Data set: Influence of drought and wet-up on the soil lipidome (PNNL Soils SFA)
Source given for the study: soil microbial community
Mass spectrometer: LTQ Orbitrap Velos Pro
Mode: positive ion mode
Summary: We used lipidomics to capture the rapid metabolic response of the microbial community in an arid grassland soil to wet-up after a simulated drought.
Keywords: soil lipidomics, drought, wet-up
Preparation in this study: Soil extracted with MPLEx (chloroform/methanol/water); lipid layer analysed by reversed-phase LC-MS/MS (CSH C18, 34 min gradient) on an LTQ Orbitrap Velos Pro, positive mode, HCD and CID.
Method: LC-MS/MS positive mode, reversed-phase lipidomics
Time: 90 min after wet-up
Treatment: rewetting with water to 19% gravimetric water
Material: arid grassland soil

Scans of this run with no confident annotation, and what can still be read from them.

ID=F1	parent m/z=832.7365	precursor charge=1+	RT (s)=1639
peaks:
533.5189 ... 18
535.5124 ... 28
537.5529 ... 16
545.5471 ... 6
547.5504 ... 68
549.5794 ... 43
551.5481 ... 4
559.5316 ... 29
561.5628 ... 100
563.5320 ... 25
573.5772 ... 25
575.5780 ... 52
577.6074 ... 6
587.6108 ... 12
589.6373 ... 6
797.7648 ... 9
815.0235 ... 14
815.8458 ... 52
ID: Tentative composition C52H98NO6+.

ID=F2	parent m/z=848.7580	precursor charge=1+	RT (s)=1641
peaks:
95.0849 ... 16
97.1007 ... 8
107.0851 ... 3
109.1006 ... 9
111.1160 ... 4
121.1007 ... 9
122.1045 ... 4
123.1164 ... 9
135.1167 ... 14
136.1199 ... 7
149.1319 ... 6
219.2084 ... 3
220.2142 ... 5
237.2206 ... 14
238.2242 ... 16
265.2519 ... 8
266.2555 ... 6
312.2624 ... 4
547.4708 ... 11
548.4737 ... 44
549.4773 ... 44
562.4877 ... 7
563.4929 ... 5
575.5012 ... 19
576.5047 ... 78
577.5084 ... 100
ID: Tentative composition C53H100NO6+. The selected precursor is its M+2 isotope peak.

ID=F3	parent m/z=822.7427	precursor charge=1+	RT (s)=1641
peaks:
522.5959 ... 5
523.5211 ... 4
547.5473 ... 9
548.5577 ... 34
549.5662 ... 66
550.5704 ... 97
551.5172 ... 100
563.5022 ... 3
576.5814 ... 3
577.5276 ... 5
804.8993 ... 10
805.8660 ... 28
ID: Tentative composition C51H98NO6+. The selected precursor is its M+2 isotope peak.
